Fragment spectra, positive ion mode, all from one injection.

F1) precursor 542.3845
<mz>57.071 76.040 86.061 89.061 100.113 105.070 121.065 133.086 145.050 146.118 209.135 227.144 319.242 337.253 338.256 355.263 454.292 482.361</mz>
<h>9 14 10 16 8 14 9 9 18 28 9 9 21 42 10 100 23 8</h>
<label>"C4H9+" "C2H6NO2+" "C4H8NO+" "" "C6H14N+" "C8H9+" "C8H9O+" "" "C6H9O4+" "C7H16NO2+" "" "C16H19O+" "C24H31+" "C24H33O+" "" "C24H35O2+ (C9H17NO3 lost)" "" ""</label>
Call: Best ion formula, uncertain: C33H52NO5+. RT = 857 s

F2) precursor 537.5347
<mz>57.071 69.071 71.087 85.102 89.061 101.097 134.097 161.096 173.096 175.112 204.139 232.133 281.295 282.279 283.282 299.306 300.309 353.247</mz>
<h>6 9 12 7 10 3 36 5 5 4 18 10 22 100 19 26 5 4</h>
<label>"C4H9+" "C5H9+" "C5H11+" "C6H13+" "" "" "C9H12N+" "C11H13O+" "" "" "" "" "C18H37N2+" "C18H36NO+" "" "C18H39N2O+" "" ""</label>
Call: C34H69N2O2+; most likely C34H68N2O2 as [M+H]+. No structure assigned. RT = 861 s.
Possible structures for C34H68N2O2 [M+H]+ (probability): N-[2-(hexadecanoylamino)ethyl]hexadecanamide, CCCCCCCCCCCCCCCC(=O)NCCNC(=O)CCCCCCCCCCCCCCC (30%); 2-hexyl-N-[2-(2-hexyldecanoylamino)ethyl]decanamide, CCCCCCCCC(CCCCCC)C(=O)NCCNC(=O)C(CCCCCC)CCCCCCCC (8%); other (62%)

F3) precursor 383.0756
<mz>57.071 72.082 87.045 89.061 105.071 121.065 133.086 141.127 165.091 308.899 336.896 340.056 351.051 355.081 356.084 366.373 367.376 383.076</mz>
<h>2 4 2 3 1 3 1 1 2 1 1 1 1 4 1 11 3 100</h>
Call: Best ion formula, uncertain: C20H15O8+. This scan alone may not settle the call. RT = 860 s

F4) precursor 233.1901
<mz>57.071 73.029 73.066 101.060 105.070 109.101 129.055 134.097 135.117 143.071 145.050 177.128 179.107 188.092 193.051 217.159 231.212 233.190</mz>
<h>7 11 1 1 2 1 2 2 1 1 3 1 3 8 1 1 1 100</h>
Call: Best ion formula, uncertain: C16H25O+. The call may need more than this one scan. RT = 862 s

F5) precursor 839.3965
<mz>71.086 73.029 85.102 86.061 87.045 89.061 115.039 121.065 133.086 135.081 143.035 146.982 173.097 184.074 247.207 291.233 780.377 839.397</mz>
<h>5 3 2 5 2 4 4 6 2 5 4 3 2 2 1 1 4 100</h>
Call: Low-mass fragments fit 135.081 C9H11O+, 133.086 C6H13O3+, 121.065 C8H9O+, 115.039 C5H7O3+, 89.061 C4H9O2+, 87.045 C4H7O2+, 86.061 C4H8NO+, 85.102 C6H13+, 73.029 C3H5O2+, 71.086 C5H11+. Possible markers: 133.086 (polyethylene glycol unit), 89.061 (polyethylene glycol unit). RT = 860 s

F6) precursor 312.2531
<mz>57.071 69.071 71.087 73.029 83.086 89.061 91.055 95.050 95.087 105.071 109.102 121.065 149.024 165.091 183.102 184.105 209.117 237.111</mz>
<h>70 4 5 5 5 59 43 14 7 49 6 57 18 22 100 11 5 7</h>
<label>"C4H9+" "C5H9+" "C5H11+" "C3H5O2+" "C6H11+" "" "C7H7+" "C6H7O+" "C7H11+" "C8H9+" "C8H13+" "C8H9O+ (C10H25NO2 lost)" "" "C10H13O2+ (C8H21NO lost)" "C10H15O3+ (C8H19N lost)" "" "" ""</label>
Call: [M+NH4]+ of C18H30O3; best candidate, uncertain: NP-40, CC(C)(C)CC(C)(C)c1ccc(OCCOCCO)cc1. RT = 860 s.
Possible structures for C18H30O3 [M+NH4]+ (probability): NP-40, CC(C)(C)CC(C)(C)c1ccc(OCCOCCO)cc1 (52%); 2-[2-[2-(2,4,4-trimethylpentan-2-yl)phenoxy]ethoxy]ethanol, CC(C)(C)CC(C)(C)c1ccccc1OCCOCCO (4%); other (44%)

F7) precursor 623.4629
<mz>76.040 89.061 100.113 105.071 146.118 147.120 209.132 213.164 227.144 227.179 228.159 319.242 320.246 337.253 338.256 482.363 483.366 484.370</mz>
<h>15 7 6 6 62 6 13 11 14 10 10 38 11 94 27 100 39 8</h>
<label>"C2H6NO2+" "" "C6H14N+" "C8H9+" "C7H16NO2+" "" "C16H17+" "C16H21+" "C16H19O+" "" "C12H22NO3+" "C24H31+" "" "C24H33O+" "" "C28H50O6+•" "" ""</label>
Call: Best ion formula, uncertain: C35H63N2O7+. Class: Steroids and steroid derivatives. RT = 856 s

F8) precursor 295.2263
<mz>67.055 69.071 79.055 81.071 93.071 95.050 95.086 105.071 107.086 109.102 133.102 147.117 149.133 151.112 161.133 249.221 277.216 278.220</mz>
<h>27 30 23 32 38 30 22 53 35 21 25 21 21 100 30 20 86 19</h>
<label>"C5H7+" "C5H9+" "C6H7+" "C6H9+" "C7H9+" "C6H7O+" "C7H11+" "C8H9+ (C10H22O3 lost)" "C8H11+ (C10H20O3 lost)" "C8H13+ (C10H18O3 lost)" "C10H13+ (C8H18O3 lost)" "C11H15+ (C7H16O3 lost)" "C11H17+ (C7H14O3 lost)" "C10H15O+ (C8H16O2 lost)" "C12H17+ (C6H14O3 lost)" "C17H29O+ (CH2O2 lost)" "C18H29O2+ (H2O lost)" ""</label>
Call: A weak lead: FA 18:3;O, C18H30O3, [M+H]+. RT = 861 s

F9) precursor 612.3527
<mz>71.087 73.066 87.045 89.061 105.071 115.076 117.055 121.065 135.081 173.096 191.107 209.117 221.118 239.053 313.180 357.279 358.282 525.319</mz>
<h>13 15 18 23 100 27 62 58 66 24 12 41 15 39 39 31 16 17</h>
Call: Low-mass fragments fit 135.081 C9H11O+, 121.065 C8H9O+, 117.055 C5H9O3+, 115.076 C6H11O2+, 105.071 C8H9+, 89.061 C4H9O2+, 87.045 C4H7O2+, 71.087 C5H11+. Possible markers: 89.061 (polyethylene glycol unit). RT = 860 s

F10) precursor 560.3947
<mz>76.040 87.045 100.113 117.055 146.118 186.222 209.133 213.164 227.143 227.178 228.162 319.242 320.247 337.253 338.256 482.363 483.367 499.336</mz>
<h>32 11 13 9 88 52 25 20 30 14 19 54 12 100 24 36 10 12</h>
<label>"C2H6NO2+" "C4H7O2+" "C6H14N+" "C5H9O3+" "C7H16NO2+" "C12H28N+" "C16H17+" "C16H21+" "C16H19O+" "" "" "" "" "C24H33O+" "" "C31H48NO3+ (C2H6O3 lost)" "" ""</label>
Call: Best ion formula, uncertain: C33H54NO6+. This scan alone may not settle the call. RT = 855 s

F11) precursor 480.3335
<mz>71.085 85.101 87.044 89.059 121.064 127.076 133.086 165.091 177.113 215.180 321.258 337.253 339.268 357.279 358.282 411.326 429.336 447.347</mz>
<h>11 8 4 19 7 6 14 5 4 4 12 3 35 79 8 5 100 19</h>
<label>"C5H11+" "C6H13+" "C4H7O2+" "" "" "C7H11O2+" "" "C10H13O2+" "" "" "C24H33+ (C3H13NO6 lost)" "" "C24H35O+ (C3H11NO5 lost)" "C24H37O2+ (C3H9NO4 lost)" "" "" "" ""</label>
Call: Best ion formula, uncertain: C27H46NO6+. This scan alone may not settle the call. RT = 858 s

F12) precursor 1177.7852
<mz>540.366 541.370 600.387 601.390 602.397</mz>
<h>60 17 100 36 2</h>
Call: Composition C66H110N2NaO14+; not identified further. This ion alone may not settle the call. Some main peaks are unassigned, so the spectrum may be mixed. RT = 856 s

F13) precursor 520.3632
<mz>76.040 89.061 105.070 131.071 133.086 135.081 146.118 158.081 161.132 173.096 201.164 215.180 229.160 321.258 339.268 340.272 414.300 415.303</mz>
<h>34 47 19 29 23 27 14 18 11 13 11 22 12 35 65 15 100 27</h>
<label>"C2H6NO2+" "" "C8H9+" "C6H11O3+" "" "C9H11O+" "C7H16NO2+" "C7H12NO3+" "C12H17+" "C12H13O+" "C15H21+" "C16H23+" "C16H21O+" "" "C24H35O+ (C6H15NO5 lost)" "" "C26H40NO3+ (C4H10O3 lost)" ""</label>
Call: Best ion formula, uncertain: C30H50NO6+. RT = 856 s

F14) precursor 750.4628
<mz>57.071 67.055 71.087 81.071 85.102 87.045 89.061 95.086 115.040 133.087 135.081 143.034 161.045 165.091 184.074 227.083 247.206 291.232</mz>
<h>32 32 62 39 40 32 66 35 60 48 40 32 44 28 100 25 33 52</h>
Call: Low-mass fragments fit 135.081 C9H11O+, 133.087 C6H13O3+, 115.040 C5H7O3+, 95.086 C7H11+, 89.061 C4H9O2+, 87.045 C4H7O2+, 85.102 C6H13+, 81.071 C6H9+. Possible markers: 133.087 (polyethylene glycol unit), 89.061 (polyethylene glycol unit). RT = 861 s

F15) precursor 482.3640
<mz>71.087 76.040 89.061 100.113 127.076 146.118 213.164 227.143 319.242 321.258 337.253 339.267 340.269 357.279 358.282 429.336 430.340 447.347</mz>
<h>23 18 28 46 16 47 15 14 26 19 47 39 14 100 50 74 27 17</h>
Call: Low-mass fragments fit 127.076 C7H11O2+, 100.113 C6H14N+, 89.061 C4H9O2+, 76.040 C2H6NO2+. Possible markers: 89.061 (polyethylene glycol unit). RT = 855 s

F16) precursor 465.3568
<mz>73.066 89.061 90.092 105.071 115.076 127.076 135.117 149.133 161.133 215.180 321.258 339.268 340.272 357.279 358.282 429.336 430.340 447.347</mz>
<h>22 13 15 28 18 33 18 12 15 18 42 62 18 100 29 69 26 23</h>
<label>"C4H9O+" "" "" "C8H9+" "C6H11O2+" "C7H11O2+" "C10H15+" "C11H17+" "C12H17+" "C16H23+" "" "" "" "" "" "C28H45O3+ (2 H2O lost)" "" "C28H47O4+ (H2O lost)"</label>
Call: Composition C28H49O5+; not identified further. Class: Steroids and steroid derivatives. RT = 859 s

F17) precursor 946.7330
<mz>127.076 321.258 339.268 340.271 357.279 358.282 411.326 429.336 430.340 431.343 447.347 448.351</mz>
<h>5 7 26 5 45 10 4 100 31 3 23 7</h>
<label>"C7H11O2+" "C24H33+" "C24H35O+" "" "C24H37O2+" "" "" "C28H45O3+" "" "" "C28H47O4+" ""</label>
Call: [2M+NH4]+ of C28H48O5; probably CCC(O)COC(=O)CCC(C)C1CCC2C3CCC4CC(O)CCC4(C)C3CC(O)C12C or a near isomer. Class: Steroids and steroid derivatives. This ion alone may not settle the call. RT = 859 s

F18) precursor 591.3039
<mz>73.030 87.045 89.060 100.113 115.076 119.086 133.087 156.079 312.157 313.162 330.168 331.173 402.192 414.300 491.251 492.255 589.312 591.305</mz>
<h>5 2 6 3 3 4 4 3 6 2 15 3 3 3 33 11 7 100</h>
<label>"C3H5O2+" "C4H7O2+" "" "C6H14N+" "C6H11O2+" "C9H11+" "" "C9H11NNa+" "C17H23NNaO3+" "" "C17H25NNaO4+" "" "" "" "C27H36N2NaO5+ (C5H8O2 lost)" "" "" "C32H44N2NaO7+ (precursor)"</label>
Call: C32H44N2NaO7+; most likely C32H44N2O7 as [M+Na]+. No structure assigned. RT = 856 s

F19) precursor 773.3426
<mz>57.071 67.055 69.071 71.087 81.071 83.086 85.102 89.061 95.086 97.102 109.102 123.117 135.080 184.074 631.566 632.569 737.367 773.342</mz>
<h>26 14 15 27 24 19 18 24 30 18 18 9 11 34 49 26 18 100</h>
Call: Precursor loses HCl to 737.367. Low-mass fragments fit 123.117 C9H15+, 109.102 C8H13+, 97.102 C7H13+, 95.086 C7H11+, 89.061 C4H9O2+, 85.102 C6H13+, 83.086 C6H11+, 81.071 C6H9+, 69.071 C5H9+. Possible markers: 89.061 (polyethylene glycol unit). RT = 858 s

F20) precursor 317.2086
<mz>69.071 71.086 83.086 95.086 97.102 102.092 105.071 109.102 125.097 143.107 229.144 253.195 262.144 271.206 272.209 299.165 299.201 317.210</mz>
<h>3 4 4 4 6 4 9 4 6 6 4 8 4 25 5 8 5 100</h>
<label>"C5H9+" "C5H11+" "C6H11+" "C7H11+" "C7H13+" "" "C8H9+" "C8H13+" "C8H13O+ (C10H17NaO2 lost)" "C8H15O2+ (C10H15NaO lost)" "" "" "" "" "" "" "" "C18H30NaO3+ (precursor)"</label>
Call: C18H30NaO3+; most likely C18H30O3 as [M+Na]+. No structure assigned. RT = 861 s

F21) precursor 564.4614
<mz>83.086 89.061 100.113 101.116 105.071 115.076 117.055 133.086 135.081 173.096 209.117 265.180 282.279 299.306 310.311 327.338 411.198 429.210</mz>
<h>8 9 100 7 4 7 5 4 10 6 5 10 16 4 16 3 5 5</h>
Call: Ranked ion formulas (unconfirmed): C34H62NO5+ 0.85. If C34H62NO5+: main product ions: 310.311 C20H40NO+, 282.279 C18H36NO+, 265.180 C16H25O3+, 209.117 C12H17O3+, 173.096 C12H13O+, 135.081 C9H11O+, 117.055 C5H9O3+, 115.076 C6H11O2+, 105.071 C8H9+, 83.086 C6H11+. RT = 859 s

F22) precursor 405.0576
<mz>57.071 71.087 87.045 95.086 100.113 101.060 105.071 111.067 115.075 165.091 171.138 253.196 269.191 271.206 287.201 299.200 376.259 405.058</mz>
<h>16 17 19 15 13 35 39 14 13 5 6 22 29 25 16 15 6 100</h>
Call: Low-mass fragments fit 111.067 C4H7N4+, 105.071 C8H9+, 101.060 C5H9O2+, 100.113 C6H14N+, 95.086 C7H11+, 87.045 C4H7O2+, 71.087 C5H11+. RT = 863 s

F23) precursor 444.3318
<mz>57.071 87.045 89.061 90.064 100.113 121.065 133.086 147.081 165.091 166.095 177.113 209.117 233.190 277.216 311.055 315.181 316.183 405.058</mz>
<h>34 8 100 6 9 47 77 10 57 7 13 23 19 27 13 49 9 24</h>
<label>"C4H9+ from *C(C)(C)C" "C4H7O2+" "" "" "" "C8H9O+" "" "C10H11O+" "C10H13O2+" "" "" "C12H17O3+" "C16H25O+ from *CCOc1ccc(C(C)(C)CC(C)(C)C)cc1" "" "" "C16H27O6+ from *c1ccc(OCCOCCOCCOCCOCCO)cc1" "" ""</label>
Call: [M+NH4]+ of C24H42O6, probably CC(C)(C)CC(C)(C)c1ccc(OCCOCCOCCOCCOCCO)cc1. Class: Benzene and substituted derivatives. RT = 856 s.
Possible structures for C24H42O6 [M+NH4]+ (probability): CC(C)(C)CC(C)(C)c1ccc(OCCOCCOCCOCCOCCO)cc1 (75%); other (25%)

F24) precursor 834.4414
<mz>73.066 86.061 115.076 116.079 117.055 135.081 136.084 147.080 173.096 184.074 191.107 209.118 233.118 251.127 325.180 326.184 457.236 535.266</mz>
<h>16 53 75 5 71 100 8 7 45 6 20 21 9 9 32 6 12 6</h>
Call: Low-mass fragments fit 135.081 C9H11O+, 117.055 C5H9O3+, 115.076 C6H11O2+, 86.061 C4H8NO+. RT = 862 s

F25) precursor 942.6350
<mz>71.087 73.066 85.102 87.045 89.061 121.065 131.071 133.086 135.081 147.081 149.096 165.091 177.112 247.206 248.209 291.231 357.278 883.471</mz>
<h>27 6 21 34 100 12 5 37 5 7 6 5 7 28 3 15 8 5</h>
<label>"C5H11+" "C4H9O+" "C6H13+" "C4H7O2+" "C4H9O2+" "C8H9O+" "C6H11O3+" "C6H13O3+" "C9H11O+" "C10H11O+" "C10H13O+" "C10H13O2+" "C8H17O4+" "C17H27O+" "" "C19H31O2+" "" ""</label>
Call: Tentatively CCCCCCCCCc1ccc(OCCOCCOCCOCCOCCOCCOCCOCCOCCOCCOCCOCCOCCOCCOCCOCCO)cc1 or a related isomer (C47H88O17, [M+NH4]+). RT = 859 s.
Possible structures for C47H88O17 [M+NH4]+ (probability): CCCCCCCCCc1ccc(OCCOCCOCCOCCOCCOCCOCCOCCOCCOCCOCCOCCOCCOCCOCCOCCO)cc1 (37%); CCCCCCC(C)(C)c1ccc(OCCOCCOCCOCCOCCOCCOCCOCCOCCOCCOCCOCCOCCOCCOCCOCCO)cc1 (7%); CCCCCC(C)(CC)c1ccc(OCCOCCOCCOCCOCCOCCOCCOCCOCCOCCOCCOCCOCCOCCOCCOCCO)cc1 (6%); CCCC(C)(CC(C)C)c1ccc(OCCOCCOCCOCCOCCOCCOCCOCCOCCOCCOCCOCCOCCOCCOCCOCCO)cc1 (6%); other (44%)

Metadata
Species: Fusarium fujikuroi
Acquired on: Q Exactive
Treatment: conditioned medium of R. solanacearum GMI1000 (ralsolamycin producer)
Medium: low-nitrogen ICI medium (6 mM NH4NO3)
Material: culture extract
Title: Fusarium
Tags: Co-Culture 10% ICI 100% ICI
